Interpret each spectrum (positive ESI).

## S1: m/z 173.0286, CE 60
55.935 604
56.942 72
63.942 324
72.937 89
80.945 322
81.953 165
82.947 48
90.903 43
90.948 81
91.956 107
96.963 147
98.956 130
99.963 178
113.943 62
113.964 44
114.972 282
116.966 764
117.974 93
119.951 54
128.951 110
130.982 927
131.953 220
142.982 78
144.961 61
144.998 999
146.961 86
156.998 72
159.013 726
Likely inorganic or metal-containing ion. Confidence 0.80. The spectrum may be mixed. It comes off at 15.0 min.

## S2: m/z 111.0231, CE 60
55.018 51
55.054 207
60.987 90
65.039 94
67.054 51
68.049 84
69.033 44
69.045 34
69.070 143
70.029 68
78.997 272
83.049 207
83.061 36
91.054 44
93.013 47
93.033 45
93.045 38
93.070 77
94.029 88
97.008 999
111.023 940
Unassigned. The spectrum may be mixed. It comes off at 14.9 min.

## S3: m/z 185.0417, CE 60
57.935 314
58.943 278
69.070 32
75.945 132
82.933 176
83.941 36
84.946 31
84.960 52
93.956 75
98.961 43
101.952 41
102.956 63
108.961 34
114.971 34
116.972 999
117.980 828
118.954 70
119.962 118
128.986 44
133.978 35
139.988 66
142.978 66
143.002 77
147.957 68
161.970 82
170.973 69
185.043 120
Ion formula probably C6H10NaO5+. This ion alone may not settle the call. Some main peaks are unassigned, so the spectrum may be mixed. The spectrum may be mixed. It comes off at 15.0 min.

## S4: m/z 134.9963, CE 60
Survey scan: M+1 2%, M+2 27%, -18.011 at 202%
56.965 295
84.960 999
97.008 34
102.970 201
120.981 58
Likely calcium adduct ion: CaC2H7O4+. Confidence 0.78. It comes off at 15.0 min.

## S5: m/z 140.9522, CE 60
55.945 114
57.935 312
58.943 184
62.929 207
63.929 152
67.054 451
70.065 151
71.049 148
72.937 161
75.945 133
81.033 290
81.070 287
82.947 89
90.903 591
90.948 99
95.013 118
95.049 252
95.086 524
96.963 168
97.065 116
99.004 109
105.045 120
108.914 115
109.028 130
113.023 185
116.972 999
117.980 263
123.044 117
No annotation. The spectrum may be mixed. It comes off at 15.0 min.

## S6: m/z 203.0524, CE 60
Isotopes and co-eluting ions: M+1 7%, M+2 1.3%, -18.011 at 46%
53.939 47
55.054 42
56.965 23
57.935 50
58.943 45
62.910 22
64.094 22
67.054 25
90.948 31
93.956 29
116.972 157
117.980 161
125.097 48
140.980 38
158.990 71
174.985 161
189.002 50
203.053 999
Ion formula probably C6H12NaO6+. A better scan would help confirm this. It comes off at 15.0 min.

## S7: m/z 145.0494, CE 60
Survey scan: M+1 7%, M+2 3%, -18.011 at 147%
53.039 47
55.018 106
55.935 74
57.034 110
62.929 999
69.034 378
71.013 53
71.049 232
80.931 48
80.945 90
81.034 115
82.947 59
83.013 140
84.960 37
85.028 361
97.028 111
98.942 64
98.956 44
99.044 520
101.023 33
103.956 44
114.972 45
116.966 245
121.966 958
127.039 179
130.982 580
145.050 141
The ion is C6H9O4+. Some main peaks are unassigned, so the spectrum may be mixed. It comes off at 15.0 min.

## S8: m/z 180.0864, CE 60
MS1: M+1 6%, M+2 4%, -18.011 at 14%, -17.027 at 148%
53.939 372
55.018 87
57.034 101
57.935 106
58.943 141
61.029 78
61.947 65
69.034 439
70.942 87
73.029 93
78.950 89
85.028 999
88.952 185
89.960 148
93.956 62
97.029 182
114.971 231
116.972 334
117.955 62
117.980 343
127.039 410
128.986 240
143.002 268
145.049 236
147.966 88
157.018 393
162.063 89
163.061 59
The ion is C6H14NO5+. Some main peaks are unassigned, so the spectrum may be mixed. It comes off at 14.9 min.

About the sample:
Mass spectrometer: Thermo Q Exactive Orbitrap
Sample metadata: run type: pooled QC; method: positive mode, data-dependent top5 MS2; chromatography: Reversed phase; ACQUITY UPLC BEH C18 (100 x 2.1mm,1.7um); material: Plant
Data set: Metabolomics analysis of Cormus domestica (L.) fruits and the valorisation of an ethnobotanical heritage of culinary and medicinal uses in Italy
